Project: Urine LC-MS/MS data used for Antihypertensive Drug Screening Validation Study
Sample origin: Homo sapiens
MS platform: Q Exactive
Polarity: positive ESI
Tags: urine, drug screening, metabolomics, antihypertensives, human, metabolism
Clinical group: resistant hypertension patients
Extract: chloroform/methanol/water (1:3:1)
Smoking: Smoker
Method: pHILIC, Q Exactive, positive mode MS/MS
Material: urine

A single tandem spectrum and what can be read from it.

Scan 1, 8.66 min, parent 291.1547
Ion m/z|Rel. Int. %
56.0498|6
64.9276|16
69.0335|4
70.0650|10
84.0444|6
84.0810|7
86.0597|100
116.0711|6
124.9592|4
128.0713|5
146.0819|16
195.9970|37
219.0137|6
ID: Low-mass fragments fit 116.0711 C5H10NO2+, 86.0597 C4H8NO+, 84.0810 C5H10N+, 84.0444 C4H6NO+, 70.0650 C4H8N+, 56.0498 C3H6N+.
